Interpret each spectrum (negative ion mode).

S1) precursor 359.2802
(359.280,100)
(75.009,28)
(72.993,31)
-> Ion C20H39O5-, likely [M-H]- of C20H40O5; structure open. Confidence 0.97.
Peaks: 359.280: precursor; 75.009: C2H3O3-; 72.993: C2HO3-
Candidates for C20H40O5 [M-H]-, with the chance of each: O=C(O)C(O)C(O)CCCCCCCCCCCCCCCCCO (in silico), p=8%; CCCCCCCCCCCCCCCCC(O)C(O)C(O)C(=O)O (in silico), p=7%; something else, p=85%

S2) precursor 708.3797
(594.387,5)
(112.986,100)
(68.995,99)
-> The ion is C32H55N5NaO11-. Another ion of the same compound would help confirm this. Confidence 0.96.
Peaks: 594.387: C30H52N5O7- (C2H3NaO4 lost); 112.986: C2H2NaO4-; 68.995: CH2NaO2-

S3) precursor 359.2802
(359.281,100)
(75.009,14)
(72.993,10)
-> Ion C20H39O5-, likely [M-H]- of C20H40O5; structure open. Confidence 0.97.
Peaks: 359.281: precursor; 75.009: C2H3O3-; 72.993: C2HO3-
Candidates for C20H40O5 [M-H]-, with the chance of each: O=C(O)C(O)C(O)CCCCCCCCCCCCCCCCCO (in silico), p=8%; CCCCCCCCCCCCCCCCC(O)C(O)C(O)C(=O)O (in silico), p=7%; something else, p=85%

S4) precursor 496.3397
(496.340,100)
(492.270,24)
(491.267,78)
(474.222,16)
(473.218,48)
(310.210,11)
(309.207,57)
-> Ion formula probably C26H46N3O6-. A better scan would help confirm this.

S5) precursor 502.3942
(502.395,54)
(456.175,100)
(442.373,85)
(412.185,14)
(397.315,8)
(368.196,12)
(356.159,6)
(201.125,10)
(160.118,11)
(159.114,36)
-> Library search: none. No confident formula. Neutral losses: C2H4O2 to 442.373. Fragments with one fitting formula: 159.114 C7H15N2O2-.

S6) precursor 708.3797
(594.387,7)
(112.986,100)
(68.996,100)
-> The ion is C32H55N5NaO11-. Another ion of the same compound would help confirm this. Confidence 0.95.
Peaks: 594.387: C30H52N5O7- (C2H3NaO4 lost); 112.986: C2H2NaO4-; 68.996: CH2NaO2-

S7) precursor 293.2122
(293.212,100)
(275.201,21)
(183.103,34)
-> Tentatively the lipid FA 18:3;O (C18H30O3, [M-H]-). Confidence 0.53.
Peaks: 293.212: precursor; 275.201: C18H27O2- (H2O lost); 183.103: C10H15O3- (C8H14 lost)

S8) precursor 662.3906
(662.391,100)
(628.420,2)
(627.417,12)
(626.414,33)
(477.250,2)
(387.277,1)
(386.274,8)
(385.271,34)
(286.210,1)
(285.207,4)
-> Ion C31H57ClN5O8-, likely [M+Cl]- of C31H57N5O8; structure open. A better scan would help confirm this. Confidence 0.88.
Peaks: 662.391: precursor; 626.414: C31H56N5O8- (HCl lost); 385.271: C20H37N2O5-; 285.207: C16H29O4-
Candidates for C31H57N5O8 [M+Cl]-, with the chance of each: CCCCCCC(C)C(O)CC(=O)NCC(=O)NC(C(=O)NC(CC(C)C)C(=O)NC(C)C(=O)NC(C)C(=O)OC)C(C)C (in silico), p=12%; something else, p=88%

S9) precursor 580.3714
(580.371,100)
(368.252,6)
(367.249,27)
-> Ion C29H50N5O7-, likely [M-H]- of C29H51N5O7; structure open. A better scan would help confirm this. Confidence 0.90.
Peaks: 580.371: precursor; 367.249: C21H35O5-

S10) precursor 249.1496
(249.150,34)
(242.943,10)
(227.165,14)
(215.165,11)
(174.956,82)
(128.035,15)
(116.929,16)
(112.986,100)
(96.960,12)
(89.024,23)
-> The ion is C15H21O3-. A better scan would help confirm this. Some main peaks are unassigned, so the spectrum may be mixed.

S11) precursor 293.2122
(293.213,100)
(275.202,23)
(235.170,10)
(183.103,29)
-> Tentatively the lipid FA 18:3;O (C18H30O3, [M-H]-). Confidence 0.53.
Peaks: 293.213: precursor; 275.202: C18H27O2- (H2O lost); 235.170: C15H23O2- (C3H6O lost); 183.103: C10H15O3- (C8H14 lost)

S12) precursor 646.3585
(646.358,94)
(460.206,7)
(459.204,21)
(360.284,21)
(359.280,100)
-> Ion C30H53ClN5O8-, likely [M+Cl]- of C30H53N5O8; structure open. A better scan would help confirm this. Confidence 0.91.
Peaks: 646.358: precursor; 459.204: C22H34ClNO7-•; 359.280: C20H39O5-

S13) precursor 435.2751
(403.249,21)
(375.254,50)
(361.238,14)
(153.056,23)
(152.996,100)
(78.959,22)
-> The ion is C25H39O6-.

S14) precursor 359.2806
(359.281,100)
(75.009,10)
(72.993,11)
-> Ion C20H39O5-, likely [M-H]- of C20H40O5; structure open. Confidence 0.97.
Peaks: 359.281: precursor; 75.009: C2H3O3-; 72.993: C2HO3-
Candidates for C20H40O5 [M-H]-, with the chance of each: O=C(O)C(O)C(O)CCCCCCCCCCCCCCCCCO (in silico), p=8%; CCCCCCCCCCCCCCCCC(O)C(O)C(O)C(=O)O (in silico), p=7%; something else, p=85%

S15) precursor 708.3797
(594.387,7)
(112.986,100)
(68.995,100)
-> The ion is C32H55N5NaO11-. Another ion of the same compound would help confirm this. Confidence 0.95.
Peaks: 594.387: C30H52N5O7- (C2H3NaO4 lost); 112.986: C2H2NaO4-; 68.995: CH2NaO2-

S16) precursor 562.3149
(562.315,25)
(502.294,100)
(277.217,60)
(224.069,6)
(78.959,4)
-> Ion C27H49NO9P-, likely [M+HCOO]- of C26H48NO7P; structure open. Confidence 0.94.
Peaks: 562.315: precursor; 502.294: C25H45NO7P- (C2H4O2 lost); 277.217: C18H29O2-; 224.069: C7H15NO5P-

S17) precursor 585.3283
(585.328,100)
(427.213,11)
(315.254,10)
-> The ion is C30H49O11-. A better scan would help confirm this.

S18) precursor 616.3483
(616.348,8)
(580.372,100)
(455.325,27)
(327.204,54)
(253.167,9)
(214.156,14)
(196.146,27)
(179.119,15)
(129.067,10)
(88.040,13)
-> Ion formula probably C29H51ClN5O7-. Confidence 0.69.
Peaks: 616.348: precursor; 580.372: C29H50N5O7- (HCl lost); 327.204: C15H27N4O4-; 214.156: C10H20N3O2-; 196.146: C10H18N3O-; 179.119: C10H15N2O-; 129.067: C5H9N2O2-; 88.040: C3H6NO2-

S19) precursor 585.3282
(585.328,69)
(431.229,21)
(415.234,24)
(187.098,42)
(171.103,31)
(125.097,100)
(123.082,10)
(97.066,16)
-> Ion formula probably C30H49O11-.
Peaks: 585.328: precursor; 431.229: C21H35O9- (C9H14O2 lost); 415.234: C21H35O8- (C9H14O3 lost); 187.098: C9H15O4-; 171.103: C9H15O3-; 125.097: C8H13O-; 123.082: C8H11O-; 97.066: C6H9O-

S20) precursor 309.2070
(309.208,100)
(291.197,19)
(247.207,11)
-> Ion C18H29O4-, likely [M-H]- of C18H30O4; structure open. Class: Fatty Acyls. A better scan would help confirm this. Confidence 0.92.
Peaks: 309.208: precursor; 291.197: C18H27O3- (H2O lost); 247.207: C17H27O- (CH2O3 lost)

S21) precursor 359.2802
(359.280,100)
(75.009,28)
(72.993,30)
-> Ion C20H39O5-, likely [M-H]- of C20H40O5; structure open. Confidence 0.97.
Peaks: 359.280: precursor; 75.009: C2H3O3-; 72.993: C2HO3-
Candidates for C20H40O5 [M-H]-, with the chance of each: O=C(O)C(O)C(O)CCCCCCCCCCCCCCCCCO (in silico), p=8%; CCCCCCCCCCCCCCCCC(O)C(O)C(O)C(=O)O (in silico), p=7%; something else, p=85%

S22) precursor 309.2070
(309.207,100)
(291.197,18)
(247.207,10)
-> Ion C18H29O4-, likely [M-H]- of C18H30O4; structure open. A better scan would help confirm this. Confidence 0.92.
Peaks: 309.207: precursor; 291.197: C18H27O3- (H2O lost); 247.207: C17H27O- (CH2O3 lost)

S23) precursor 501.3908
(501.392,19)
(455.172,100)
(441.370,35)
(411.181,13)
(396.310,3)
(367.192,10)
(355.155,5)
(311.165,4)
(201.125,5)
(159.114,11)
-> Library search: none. No confident formula. Neutral losses: C2H4O2 to 441.370. Fragments with one fitting formula: 159.114 C7H15N2O2-.

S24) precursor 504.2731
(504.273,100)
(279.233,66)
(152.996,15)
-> Ion C24H43NO8P-, likely [M-H]- of C24H44NO8P; structure open. Class: Glycerophospholipids. Confidence 0.99.
Peaks: 504.273: precursor; 279.233: C18H31O2-; 152.996: C3H6O5P-
Candidates for C24H44NO8P [M-H]-, with the chance of each: CCCCCC=CCC=CCCCCCCCC(=O)OCC(O)COP(=O)(O)OCCNC=O (in silico), p=18%; CCCCC=CCC=CCCCCCCCC(=O)NCCOP(=O)(O)OCC(O)COC(C)=O, p=6%; something else, p=76%

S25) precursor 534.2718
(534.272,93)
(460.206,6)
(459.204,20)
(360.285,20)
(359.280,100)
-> The ion is C29H36N5O5-. A better scan would help confirm this.

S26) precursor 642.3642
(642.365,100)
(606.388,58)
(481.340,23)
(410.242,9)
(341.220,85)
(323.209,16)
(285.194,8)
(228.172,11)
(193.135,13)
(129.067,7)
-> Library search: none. No confident formula. Neutral losses: HCl to 606.388. Fragments with one fitting formula: 129.067 C5H9N2O2-.

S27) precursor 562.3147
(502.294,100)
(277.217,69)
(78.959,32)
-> Ion C27H49NO9P-, likely [M+HCOO]- of C26H48NO7P; structure open. Class: Glycerophospholipids. Confidence 0.92.
Peaks: 502.294: C25H45NO7P- (C2H4O2 lost); 277.217: C18H29O2-; 78.959: O3P-

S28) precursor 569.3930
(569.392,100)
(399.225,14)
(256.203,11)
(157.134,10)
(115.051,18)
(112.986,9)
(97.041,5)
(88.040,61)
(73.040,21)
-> Ion formula probably C29H53N4O7-. Confidence 0.68.
Peaks: 569.392: precursor; 399.225: C18H31N4O6- (C11H22O lost); 256.203: C13H26N3O2-; 157.134: C8H17N2O-; 115.051: C4H7N2O2-; 97.041: C4H5N2O-; 88.040: C3H6NO2-; 73.040: C2H5N2O-

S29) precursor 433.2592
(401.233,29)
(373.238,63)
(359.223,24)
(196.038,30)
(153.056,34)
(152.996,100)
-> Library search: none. No confident formula. Neutral losses: CH4O to 401.233, C2H4O2 to 373.238. Fragments with one fitting formula: 153.056 C8H9O3-.

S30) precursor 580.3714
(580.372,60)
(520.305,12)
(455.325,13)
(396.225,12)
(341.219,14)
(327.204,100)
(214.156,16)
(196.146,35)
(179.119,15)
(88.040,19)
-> Ion C29H50N5O7-, likely [M-H]- of C29H51N5O7; structure open. Confidence 0.75.
Peaks: 580.372: precursor; 455.325: C23H43N4O5- (C6H7NO2 lost); 396.225: C18H30N5O5- (C11H20O2 lost); 341.219: C16H29N4O4-; 327.204: C15H27N4O4-; 214.156: C10H20N3O2-; 196.146: C10H18N3O-; 179.119: C10H15N2O-; 88.040: C3H6NO2-

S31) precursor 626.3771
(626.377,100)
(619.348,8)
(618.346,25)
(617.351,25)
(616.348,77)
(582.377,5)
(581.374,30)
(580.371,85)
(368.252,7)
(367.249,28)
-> The ion is C30H52N5O9-. A better scan would help confirm this.

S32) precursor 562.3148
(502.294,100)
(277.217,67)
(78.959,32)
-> Ion C27H49NO9P-, likely [M+HCOO]- of C26H48NO7P; structure open. Class: Glycerophospholipids. Confidence 0.92.
Peaks: 502.294: C25H45NO7P- (C2H4O2 lost); 277.217: C18H29O2-; 78.959: O3P-

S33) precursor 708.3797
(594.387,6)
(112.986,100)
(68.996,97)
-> The ion is C32H55N5NaO11-. Another ion of the same compound would help confirm this. Confidence 0.95.
Peaks: 594.387: C30H52N5O7- (C2H3NaO4 lost); 112.986: C2H2NaO4-; 68.996: CH2NaO2-

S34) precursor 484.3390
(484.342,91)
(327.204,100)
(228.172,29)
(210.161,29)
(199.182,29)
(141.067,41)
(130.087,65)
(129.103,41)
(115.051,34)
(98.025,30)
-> Ion C25H46N3O6-, likely [M-H]- of C25H47N3O6; structure open. Confidence 0.82.
Peaks: 484.342: precursor; 228.172: C11H22N3O2-; 210.161: C11H20N3O-; 199.182: C11H23N2O-; 141.067: C6H9N2O2-; 130.087: C6H12NO2-; 129.103: C6H13N2O-; 115.051: C4H7N2O2-; 98.025: C4H4NO2-
